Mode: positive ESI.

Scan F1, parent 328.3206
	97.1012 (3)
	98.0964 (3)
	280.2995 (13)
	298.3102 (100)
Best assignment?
C20H42NO2+; most likely C20H41NO2 as [M+H]+. No structure assigned. Eluted at 2124 s.
Chance of each structure for C20H41NO2 [M+H]+: NAE 18:0, CCCCCCCCCCCCCCCCCC(=O)NCCO: 24%; N,N-Dimethylsphingosine, CCCCCCCCCCCCCC=CC(O)C(CO)N(C)C: 3%; not listed: 73%
Fragment ions: 298.3102: C19H40NO+ (CH2O lost); 280.2995: C19H38N+ (CH4O2 lost)

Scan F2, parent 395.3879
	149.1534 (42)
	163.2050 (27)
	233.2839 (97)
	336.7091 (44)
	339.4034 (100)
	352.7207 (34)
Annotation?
The ion is C26H51O2+. A better scan would help confirm this. Much of the strong signal is not assigned to this ion. Eluted at 2129 s.

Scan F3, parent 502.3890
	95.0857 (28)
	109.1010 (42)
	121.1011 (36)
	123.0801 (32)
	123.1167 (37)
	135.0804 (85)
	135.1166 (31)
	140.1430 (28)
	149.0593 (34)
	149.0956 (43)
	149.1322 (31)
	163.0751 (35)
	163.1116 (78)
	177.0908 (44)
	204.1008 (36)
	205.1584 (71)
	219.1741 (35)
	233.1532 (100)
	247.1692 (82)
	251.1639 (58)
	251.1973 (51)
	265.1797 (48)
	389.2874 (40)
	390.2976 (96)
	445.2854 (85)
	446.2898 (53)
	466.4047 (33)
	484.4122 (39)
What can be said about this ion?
Low-mass fragments fit 149.1322 C11H17+, 140.1430 C9H18N+, 135.1166 C10H15+, 123.1167 C9H15+, 121.1011 C9H13+, 109.1010 C8H13+, 95.0857 C7H11+. Eluted at 2129 s.

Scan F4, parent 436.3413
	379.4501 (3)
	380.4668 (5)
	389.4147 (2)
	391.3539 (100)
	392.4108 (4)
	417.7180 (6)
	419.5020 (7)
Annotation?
Ion formula probably C26H46NO4+. Much of the strong signal is not assigned to this ion. Eluted at 2135 s.

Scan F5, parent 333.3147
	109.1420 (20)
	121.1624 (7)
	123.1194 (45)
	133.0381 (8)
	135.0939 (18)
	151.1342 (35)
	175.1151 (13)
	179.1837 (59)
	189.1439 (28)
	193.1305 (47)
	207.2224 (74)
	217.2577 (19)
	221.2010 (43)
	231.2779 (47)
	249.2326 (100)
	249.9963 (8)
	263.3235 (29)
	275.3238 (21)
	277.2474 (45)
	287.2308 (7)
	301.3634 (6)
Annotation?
Ion formula probably C23H41O+. A better scan would help confirm this. Much of the strong signal is not assigned to this ion. Eluted at 2136 s.

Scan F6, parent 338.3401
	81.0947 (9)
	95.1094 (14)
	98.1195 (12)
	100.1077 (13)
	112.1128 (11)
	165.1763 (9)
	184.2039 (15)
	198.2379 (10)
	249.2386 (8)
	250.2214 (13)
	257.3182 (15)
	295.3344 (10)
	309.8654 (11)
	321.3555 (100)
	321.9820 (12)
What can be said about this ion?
Ion formula probably C22H44NO+. A better scan would help confirm this. Much of the strong signal is not assigned to this ion. Eluted at 2138 s.

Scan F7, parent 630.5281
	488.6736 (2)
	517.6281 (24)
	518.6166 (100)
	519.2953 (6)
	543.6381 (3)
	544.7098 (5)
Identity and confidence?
Reads as inorganic or metal-containing ion. A better scan would help confirm this. Eluted at 2139 s.

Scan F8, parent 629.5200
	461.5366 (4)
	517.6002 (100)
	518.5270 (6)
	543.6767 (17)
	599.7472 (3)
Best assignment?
Reads as inorganic or metal-containing ion. A better scan would help confirm this. Eluted at 2139 s.

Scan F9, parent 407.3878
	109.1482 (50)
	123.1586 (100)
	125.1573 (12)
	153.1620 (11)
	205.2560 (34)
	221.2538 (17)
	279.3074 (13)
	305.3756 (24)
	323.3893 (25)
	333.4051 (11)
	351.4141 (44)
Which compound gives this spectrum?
The ion is C27H51O2+. A better scan would help confirm this. Much of the strong signal is not assigned to this ion. Eluted at 2142 s.

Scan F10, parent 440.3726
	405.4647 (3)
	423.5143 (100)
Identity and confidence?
Ion formula probably C26H50NO4+. A better scan would help confirm this. Much of the strong signal is not assigned to this ion. Eluted at 2143 s.

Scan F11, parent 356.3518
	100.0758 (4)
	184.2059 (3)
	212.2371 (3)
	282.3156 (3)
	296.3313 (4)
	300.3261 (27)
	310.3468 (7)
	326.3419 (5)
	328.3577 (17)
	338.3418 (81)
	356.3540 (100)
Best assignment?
A weak lead: SPB 22:1;O2, C22H45NO2, [M+H]+. Eluted at 2152 s.
Fragment ions: 356.3540: C22H46NO2+ (precursor); 338.3418: C22H44NO+ (H2O lost); 328.3577: C21H46NO+ (CO lost); 326.3419: C21H44NO+ (CH2O lost); 310.3468: C21H44N+ (CH2O2 lost); 300.3261: C19H42NO+ (C3H4O lost); 296.3313: C20H42N+ (C2H4O2 lost); 100.0758: C5H10NO+

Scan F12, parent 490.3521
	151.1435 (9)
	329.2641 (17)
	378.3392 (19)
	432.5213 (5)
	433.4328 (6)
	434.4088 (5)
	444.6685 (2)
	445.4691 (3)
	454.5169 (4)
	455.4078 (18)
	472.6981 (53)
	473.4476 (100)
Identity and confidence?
Ion formula probably C29H48NO5+. A better scan would help confirm this. Much of the strong signal is not assigned to this ion. Eluted at 2153 s.

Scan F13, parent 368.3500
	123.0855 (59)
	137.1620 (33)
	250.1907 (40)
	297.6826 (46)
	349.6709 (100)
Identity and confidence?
Ion formula probably C23H46NO2+. A better scan would help confirm this. Much of the strong signal is not assigned to this ion. Eluted at 2155 s.

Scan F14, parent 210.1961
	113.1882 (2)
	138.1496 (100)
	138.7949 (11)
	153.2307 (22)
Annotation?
The ion is C12H24N3+. A better scan would help confirm this. Much of the strong signal is not assigned to this ion. Eluted at 2164 s.

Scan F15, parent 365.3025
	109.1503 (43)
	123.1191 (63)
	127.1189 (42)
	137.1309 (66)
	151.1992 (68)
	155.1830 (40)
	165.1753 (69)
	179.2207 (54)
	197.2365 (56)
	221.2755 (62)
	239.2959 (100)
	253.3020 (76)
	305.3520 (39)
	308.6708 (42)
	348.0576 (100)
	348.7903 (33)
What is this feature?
Ion formula probably C23H41O3+. This ion alone may not settle the call. Much of the strong signal is not assigned to this ion. Eluted at 2164 s.

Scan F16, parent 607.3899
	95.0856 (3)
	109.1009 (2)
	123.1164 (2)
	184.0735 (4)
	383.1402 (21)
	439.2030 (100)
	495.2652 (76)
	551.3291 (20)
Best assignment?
C38H56O4P+; most likely C38H55O4P as [M+H]+. No structure assigned. Class: Organic phosphoric acids and derivatives. Eluted at 2166 s.
Chance of each structure for C38H55O4P [M+H]+: CC(C)(C)c1ccc(OP(=O)(Oc2ccc(C(C)(C)C)cc2C(C)(C)C)Oc2ccc(C(C)(C)C)cc2C(C)(C)C)cc1 (in silico): 16%; (2-tert-butylphenyl) bis(2,4-ditert-butylphenyl) phosphate, CC(C)(C)c1ccc(OP(=O)(Oc2ccccc2C(C)(C)C)Oc2ccc(C(C)(C)C)cc2C(C)(C)C)c(C(C)(C)C)c1: 4%; not listed: 80%
Fragment ions: 551.3291: C34H48O4P+ (C4H8 lost); 495.2652: C30H40O4P+; 439.2030: C26H32O4P+; 383.1402: C22H24O4P+

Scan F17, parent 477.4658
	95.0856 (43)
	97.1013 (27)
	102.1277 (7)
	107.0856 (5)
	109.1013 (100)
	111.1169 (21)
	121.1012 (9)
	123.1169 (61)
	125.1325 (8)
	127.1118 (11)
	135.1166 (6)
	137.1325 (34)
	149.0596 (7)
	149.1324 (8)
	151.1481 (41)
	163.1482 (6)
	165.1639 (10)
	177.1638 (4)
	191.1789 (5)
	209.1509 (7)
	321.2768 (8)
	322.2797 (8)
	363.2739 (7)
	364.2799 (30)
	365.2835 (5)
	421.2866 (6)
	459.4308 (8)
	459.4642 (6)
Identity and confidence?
Ion formula probably C32H61O2+. Eluted at 2167 s.
Fragment ions: 321.2768: C21H37O2+; 191.1789: C14H23+; 177.1638: C13H21+; 165.1639: C12H21+; 163.1482: C12H19+; 151.1481: C11H19+; 149.1324: C11H17+; 137.1325: C10H17+; 135.1166: C10H15+; 127.1118: C8H15O+; 125.1325: C9H17+; 123.1169: C9H15+; 121.1012: C9H13+; 111.1169: C8H15+; 109.1013: C8H13+; 107.0856: C8H11+; 97.1013: C7H13+; 95.0856: C7H11+

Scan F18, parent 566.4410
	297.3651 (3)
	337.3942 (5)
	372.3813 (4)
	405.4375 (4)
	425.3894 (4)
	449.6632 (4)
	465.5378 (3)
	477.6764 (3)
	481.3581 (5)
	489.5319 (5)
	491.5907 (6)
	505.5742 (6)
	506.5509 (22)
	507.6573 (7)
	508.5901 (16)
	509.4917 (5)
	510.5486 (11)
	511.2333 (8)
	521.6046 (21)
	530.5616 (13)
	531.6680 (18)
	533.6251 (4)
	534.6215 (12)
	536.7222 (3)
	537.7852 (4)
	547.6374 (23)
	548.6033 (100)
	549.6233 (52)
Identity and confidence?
Ion formula probably C33H60NO6+. A better scan would help confirm this. Much of the strong signal is not assigned to this ion. Eluted at 2179 s.

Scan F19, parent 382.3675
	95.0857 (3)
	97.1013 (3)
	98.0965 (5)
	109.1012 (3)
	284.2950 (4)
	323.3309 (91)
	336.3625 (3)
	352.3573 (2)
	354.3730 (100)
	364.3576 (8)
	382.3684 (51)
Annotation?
Ion formula probably C24H48NO2+. A better scan would help confirm this. Eluted at 2179 s.
Fragment ions: 382.3684: C24H48NO2+ (precursor); 364.3576: C24H46NO+ (H2O lost); 354.3730: C23H48NO+ (CO lost); 323.3309: C22H43O+ (C2H5NO lost); 284.2950: C18H38NO+ (C6H10O lost); 98.0965: C6H12N+

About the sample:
Source: Homo sapiens
Acquired on: LTQ Orbitrap Velos
Study design: Lipidomics of primary human airway epithelial cells infected with icMERS-CoV or mock-infected, sampled over a 0-48 h time course. The study asks how the host lipid profile changes during coronavirus infection.
Time: 36 h
Material: primary human airway epithelial cells
Treatment: mock infection
Method: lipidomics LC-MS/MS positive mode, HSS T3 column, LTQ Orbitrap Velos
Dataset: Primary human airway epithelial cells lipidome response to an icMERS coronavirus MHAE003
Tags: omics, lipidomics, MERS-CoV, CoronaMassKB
